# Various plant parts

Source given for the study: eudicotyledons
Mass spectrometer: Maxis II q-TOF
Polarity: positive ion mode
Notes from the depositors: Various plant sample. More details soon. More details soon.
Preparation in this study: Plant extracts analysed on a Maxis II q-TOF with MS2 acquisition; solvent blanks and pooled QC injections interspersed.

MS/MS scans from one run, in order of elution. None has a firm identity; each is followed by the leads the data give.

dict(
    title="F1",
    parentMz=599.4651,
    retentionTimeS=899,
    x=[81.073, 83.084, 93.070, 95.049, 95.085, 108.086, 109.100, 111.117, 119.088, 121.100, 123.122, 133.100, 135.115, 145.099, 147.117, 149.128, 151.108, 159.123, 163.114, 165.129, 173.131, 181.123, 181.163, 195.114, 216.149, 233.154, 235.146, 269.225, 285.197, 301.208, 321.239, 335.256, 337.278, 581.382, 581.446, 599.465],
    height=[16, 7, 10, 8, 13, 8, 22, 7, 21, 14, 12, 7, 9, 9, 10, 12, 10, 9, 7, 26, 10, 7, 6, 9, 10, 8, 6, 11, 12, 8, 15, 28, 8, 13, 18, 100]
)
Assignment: Tentative composition C38H63O5+.

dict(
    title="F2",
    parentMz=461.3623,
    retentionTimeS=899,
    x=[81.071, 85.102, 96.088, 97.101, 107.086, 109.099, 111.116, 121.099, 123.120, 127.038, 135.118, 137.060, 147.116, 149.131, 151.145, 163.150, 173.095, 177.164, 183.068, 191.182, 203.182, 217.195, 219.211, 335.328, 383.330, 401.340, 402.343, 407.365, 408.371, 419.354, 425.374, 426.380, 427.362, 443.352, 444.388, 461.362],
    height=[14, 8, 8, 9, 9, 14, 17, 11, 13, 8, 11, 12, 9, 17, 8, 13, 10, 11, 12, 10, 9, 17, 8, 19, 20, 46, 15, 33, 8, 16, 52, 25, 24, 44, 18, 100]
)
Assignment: Tentative composition C29H49O4+.

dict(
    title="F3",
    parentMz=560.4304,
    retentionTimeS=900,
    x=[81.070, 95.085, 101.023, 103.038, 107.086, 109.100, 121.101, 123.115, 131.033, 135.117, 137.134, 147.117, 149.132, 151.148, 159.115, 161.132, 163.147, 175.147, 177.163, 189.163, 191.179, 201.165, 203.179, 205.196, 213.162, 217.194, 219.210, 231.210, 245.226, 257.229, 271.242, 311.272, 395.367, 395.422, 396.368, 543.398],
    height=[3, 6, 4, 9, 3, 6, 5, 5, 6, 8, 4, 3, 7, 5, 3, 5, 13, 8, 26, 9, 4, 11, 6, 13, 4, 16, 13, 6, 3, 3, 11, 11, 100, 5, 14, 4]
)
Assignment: Likely formula C34H54O5 ([M+NH4]+, ion C34H58NO5+).
Peak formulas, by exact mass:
395.367 = C29H47+ (loss of C5H11NO5)
311.272 = C23H35+
271.242 = C20H31+
231.210 = C17H27+
219.210 = C16H27+
217.194 = C16H25+
203.179 = C15H23+
191.179 = C14H23+
189.163 = C14H21+
177.163 = C13H21+
163.147 = C12H19+
151.148 = C11H19+
131.033 = C5H7O4+
109.100 = C8H13+
103.038 = C4H7O3+
95.085 = C7H11+

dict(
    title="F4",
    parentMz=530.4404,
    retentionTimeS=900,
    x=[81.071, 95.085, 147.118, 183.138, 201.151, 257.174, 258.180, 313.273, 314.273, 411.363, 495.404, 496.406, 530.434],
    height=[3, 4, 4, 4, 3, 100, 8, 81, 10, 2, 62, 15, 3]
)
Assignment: Tentative composition C30H60NO6+.
Peak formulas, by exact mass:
530.434 = precursor
495.404 = C30H55O5+ (loss of H2O + NH3)
313.273 = C19H37O3+
257.174 = C14H25O4+
183.138 = C11H19O2+

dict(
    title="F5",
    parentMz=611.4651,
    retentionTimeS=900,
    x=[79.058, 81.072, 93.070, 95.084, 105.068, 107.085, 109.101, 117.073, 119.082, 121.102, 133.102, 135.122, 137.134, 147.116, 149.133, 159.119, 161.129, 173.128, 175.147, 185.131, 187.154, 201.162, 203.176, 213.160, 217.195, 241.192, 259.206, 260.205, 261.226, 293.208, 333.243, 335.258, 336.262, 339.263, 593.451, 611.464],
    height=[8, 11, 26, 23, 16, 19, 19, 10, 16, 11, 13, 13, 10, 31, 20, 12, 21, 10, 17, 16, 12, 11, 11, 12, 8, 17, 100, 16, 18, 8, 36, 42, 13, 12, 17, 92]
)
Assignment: Composition C39H63O5+; not identified further. A better scan would help confirm this.

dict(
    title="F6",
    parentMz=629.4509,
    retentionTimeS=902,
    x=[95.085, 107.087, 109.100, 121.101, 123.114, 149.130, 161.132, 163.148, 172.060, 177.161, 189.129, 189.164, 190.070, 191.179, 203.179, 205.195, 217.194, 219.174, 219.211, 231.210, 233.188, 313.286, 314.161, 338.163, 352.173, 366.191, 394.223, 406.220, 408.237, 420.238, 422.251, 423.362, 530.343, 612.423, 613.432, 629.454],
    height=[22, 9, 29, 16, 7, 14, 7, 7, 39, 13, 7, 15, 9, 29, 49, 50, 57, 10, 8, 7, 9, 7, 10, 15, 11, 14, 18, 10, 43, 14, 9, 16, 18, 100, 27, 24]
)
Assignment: Tentative composition C37H61N2O6+.
Peak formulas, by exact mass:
629.454 = precursor
613.432 = C37H59NO6+•
612.423 = C37H58NO6+ (loss of NH3)
423.362 = C30H47O+
422.251 = C23H36NO6+
420.238 = C23H34NO6+
408.237 = C22H34NO6+
406.220 = C22H32NO6+
366.191 = C19H28NO6+
352.173 = C18H26NO6+
231.210 = C17H27+
219.211 = C16H27+
219.174 = C15H23O+
217.194 = C16H25+
205.195 = C15H25+
203.179 = C15H23+
191.179 = C14H23+
190.070 = C7H12NO5+
172.060 = C7H10NO4+
163.148 = C12H19+
109.100 = C8H13+
95.085 = C7H11+

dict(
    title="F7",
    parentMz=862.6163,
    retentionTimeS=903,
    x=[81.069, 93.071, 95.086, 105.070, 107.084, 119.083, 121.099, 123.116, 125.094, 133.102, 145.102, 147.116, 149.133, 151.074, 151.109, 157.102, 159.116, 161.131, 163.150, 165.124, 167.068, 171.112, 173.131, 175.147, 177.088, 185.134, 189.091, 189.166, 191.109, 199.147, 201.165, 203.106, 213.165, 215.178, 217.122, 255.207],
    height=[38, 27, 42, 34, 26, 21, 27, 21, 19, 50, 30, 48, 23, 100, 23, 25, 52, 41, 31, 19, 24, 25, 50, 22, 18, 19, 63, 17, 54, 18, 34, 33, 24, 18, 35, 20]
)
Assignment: Fragments with one fitting formula: 159.116 C12H15+, 105.070 C8H9+, 81.069 C6H9+.

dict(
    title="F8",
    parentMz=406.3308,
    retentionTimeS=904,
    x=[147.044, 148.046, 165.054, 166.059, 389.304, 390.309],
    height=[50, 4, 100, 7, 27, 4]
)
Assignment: Tentatively Hexadecyl 3-(4-hydroxyphenyl)prop-2-enoate, CCCCCCCCCCCCCCCCOC(=O)C=Cc1ccc(O)cc1 or a related isomer (C25H40O3, [M+NH4]+). Likely class: Cinnamic acids and derivatives.
Peak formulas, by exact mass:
389.304 = C25H41O3+ (loss of NH3)
165.054 = C9H9O3+
147.044 = C9H7O2+
Ranked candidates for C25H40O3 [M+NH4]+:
65% Hexadecyl 3-(4-hydroxyphenyl)prop-2-enoate, CCCCCCCCCCCCCCCCOC(=O)C=Cc1ccc(O)cc1
16% 3-(4-hexadecoxyphenyl)prop-2-enoic acid, CCCCCCCCCCCCCCCCOc1ccc(C=CC(=O)O)cc1
19% other

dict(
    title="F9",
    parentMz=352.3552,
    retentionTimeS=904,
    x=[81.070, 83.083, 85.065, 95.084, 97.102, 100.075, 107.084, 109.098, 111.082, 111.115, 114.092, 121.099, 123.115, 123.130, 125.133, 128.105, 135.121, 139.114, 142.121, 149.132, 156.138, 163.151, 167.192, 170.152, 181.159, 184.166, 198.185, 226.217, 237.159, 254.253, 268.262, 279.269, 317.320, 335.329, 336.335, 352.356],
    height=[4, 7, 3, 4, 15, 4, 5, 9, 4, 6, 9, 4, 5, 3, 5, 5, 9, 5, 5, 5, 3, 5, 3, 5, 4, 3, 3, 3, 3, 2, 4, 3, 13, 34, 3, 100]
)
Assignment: Neutral losses: NH3 to 335.329. Fragments with one fitting formula: 156.138 C9H18NO+, 114.092 C6H12NO+, 81.070 C6H9+.

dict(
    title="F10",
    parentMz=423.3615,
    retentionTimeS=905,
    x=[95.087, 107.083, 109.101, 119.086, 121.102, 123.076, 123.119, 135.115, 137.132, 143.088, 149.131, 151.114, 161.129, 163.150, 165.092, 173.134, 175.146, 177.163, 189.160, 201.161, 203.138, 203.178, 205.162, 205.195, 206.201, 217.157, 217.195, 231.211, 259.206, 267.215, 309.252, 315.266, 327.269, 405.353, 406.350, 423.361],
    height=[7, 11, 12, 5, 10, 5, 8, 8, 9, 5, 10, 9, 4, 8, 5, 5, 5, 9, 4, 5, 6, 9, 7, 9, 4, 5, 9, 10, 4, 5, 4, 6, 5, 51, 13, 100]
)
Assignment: Composition C30H47O+; not identified further.

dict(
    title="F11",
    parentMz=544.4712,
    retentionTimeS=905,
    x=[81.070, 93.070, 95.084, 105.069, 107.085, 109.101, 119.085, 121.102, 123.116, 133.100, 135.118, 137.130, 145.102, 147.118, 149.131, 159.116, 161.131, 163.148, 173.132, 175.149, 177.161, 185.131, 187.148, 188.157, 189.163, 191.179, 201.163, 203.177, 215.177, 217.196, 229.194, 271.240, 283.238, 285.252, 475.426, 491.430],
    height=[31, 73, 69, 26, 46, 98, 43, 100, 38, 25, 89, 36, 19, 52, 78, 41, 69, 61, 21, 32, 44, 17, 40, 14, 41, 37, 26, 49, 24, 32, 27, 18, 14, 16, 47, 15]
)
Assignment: Fragments with one fitting formula: 159.116 C12H15+, 119.085 C9H11+, 109.101 C8H13+, 107.085 C8H11+, 105.069 C8H9+, 93.070 C7H9+, 81.070 C6H9+.

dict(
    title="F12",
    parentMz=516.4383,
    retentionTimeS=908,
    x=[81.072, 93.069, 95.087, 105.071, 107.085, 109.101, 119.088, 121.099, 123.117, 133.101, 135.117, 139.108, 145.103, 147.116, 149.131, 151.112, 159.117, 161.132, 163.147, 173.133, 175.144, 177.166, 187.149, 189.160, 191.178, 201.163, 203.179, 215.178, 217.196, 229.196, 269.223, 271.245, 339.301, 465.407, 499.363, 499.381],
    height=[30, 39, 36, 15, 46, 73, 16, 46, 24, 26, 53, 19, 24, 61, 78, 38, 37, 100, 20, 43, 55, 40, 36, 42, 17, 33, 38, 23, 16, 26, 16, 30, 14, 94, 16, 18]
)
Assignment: Fragments with one fitting formula: 159.117 C12H15+, 109.101 C8H13+, 107.085 C8H11+, 93.069 C7H9+.

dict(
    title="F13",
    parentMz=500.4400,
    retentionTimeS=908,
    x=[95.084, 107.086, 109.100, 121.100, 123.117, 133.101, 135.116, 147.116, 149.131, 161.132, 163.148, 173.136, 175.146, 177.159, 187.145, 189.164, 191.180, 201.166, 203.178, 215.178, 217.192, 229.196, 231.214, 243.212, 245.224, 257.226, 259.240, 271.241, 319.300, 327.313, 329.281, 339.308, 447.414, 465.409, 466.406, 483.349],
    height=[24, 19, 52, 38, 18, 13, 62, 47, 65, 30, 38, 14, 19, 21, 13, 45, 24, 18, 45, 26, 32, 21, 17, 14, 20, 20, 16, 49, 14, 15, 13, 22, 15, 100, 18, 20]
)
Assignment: Fragments with one fitting formula: 163.148 C12H19+.

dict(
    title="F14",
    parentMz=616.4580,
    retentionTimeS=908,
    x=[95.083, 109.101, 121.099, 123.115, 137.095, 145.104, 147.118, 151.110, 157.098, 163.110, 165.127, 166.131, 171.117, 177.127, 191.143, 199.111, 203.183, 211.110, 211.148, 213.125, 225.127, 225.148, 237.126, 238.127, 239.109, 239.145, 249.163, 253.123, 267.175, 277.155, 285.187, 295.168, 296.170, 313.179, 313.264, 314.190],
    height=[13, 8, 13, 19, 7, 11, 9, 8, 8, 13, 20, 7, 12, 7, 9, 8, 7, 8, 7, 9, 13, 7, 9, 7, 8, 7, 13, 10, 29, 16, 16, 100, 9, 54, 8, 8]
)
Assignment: Fragments with one fitting formula: 171.117 C13H15+, 165.127 C11H17O+, 109.101 C8H13+.

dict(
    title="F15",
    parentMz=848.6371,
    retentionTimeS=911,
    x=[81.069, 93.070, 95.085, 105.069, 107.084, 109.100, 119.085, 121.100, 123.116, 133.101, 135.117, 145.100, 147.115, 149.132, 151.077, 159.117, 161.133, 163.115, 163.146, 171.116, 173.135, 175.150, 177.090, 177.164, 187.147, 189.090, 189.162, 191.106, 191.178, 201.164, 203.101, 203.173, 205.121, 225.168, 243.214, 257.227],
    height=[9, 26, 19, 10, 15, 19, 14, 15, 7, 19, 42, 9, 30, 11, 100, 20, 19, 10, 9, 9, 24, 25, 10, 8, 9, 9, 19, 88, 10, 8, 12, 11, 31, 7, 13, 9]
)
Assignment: Fragments with one fitting formula: 171.116 C13H15+, 159.117 C12H15+, 145.100 C11H13+, 119.085 C9H11+, 109.100 C8H13+, 105.069 C8H9+, 95.085 C7H11+, 93.070 C7H9+, 81.069 C6H9+.

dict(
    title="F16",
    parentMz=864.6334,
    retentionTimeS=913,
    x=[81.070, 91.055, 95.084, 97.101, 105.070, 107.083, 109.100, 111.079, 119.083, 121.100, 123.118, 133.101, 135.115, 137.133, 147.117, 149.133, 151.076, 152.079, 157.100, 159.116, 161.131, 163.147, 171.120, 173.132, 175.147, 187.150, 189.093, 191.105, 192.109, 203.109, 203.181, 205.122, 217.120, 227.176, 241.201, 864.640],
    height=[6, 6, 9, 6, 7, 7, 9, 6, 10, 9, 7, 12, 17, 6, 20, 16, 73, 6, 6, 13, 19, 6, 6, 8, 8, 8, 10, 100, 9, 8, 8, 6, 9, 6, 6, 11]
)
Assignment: Fragments with one fitting formula: 163.147 C12H19+, 159.116 C12H15+, 157.100 C12H13+, 109.100 C8H13+, 105.070 C8H9+, 97.101 C7H13+, 81.070 C6H9+.
